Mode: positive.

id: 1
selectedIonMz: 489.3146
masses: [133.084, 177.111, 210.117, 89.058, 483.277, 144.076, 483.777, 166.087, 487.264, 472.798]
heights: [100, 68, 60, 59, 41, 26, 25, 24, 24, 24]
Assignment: Fragments with one fitting formula: 144.076 C5H10N3O2+. Formula: undetermined. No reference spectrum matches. RT = 3.6 min

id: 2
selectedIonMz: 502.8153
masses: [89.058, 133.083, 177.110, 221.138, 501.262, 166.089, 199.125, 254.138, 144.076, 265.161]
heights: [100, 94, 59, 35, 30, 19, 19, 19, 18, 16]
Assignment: Fragments with one fitting formula: 144.076 C5H10N3O2+. Formula: undetermined. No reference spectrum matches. RT = 3.6 min

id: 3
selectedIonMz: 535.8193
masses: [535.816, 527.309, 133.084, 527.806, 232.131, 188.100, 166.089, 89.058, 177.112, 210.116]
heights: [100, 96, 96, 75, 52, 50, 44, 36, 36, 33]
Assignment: Formula: undetermined. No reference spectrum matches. RT = 3.6 min

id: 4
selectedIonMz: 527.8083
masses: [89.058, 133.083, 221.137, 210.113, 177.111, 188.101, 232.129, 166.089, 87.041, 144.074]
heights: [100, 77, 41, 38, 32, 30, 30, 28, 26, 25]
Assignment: Formula: undetermined. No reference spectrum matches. RT = 3.6 min

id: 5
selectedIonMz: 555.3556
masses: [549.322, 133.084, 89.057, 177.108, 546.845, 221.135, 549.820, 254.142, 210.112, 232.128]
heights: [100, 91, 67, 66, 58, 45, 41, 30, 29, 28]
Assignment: Tentative composition C30H51O9+. A better scan would help confirm this. Some main peaks are unassigned, so the spectrum may be mixed. RT = 3.7 min

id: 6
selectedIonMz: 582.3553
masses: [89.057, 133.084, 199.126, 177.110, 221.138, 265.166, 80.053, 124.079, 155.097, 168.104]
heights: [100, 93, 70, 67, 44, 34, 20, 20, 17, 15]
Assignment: Formula: undetermined. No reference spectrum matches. RT = 3.7 min

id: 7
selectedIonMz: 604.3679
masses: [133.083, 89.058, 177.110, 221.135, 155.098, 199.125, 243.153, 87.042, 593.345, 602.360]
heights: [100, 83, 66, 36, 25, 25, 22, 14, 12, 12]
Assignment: The ion is C30H54NO11+. A better scan would help confirm this. Some main peaks are unassigned, so the spectrum may be mixed. RT = 3.8 min

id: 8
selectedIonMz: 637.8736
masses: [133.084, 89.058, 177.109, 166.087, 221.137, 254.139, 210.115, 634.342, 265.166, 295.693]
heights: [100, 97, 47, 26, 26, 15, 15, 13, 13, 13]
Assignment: Fragments with one fitting formula: 166.087 C9H12NO2+. Formula: undetermined. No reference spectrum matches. RT = 3.8 min

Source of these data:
Organism or sample type: Homo sapiens
Acquired on: maXis impact HD
Extract: 90% ethanol-water
Method: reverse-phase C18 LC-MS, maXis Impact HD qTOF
Material: stool (fecal swab)
Data set: American Gut Phase 1 - Metabolomics
MassIVE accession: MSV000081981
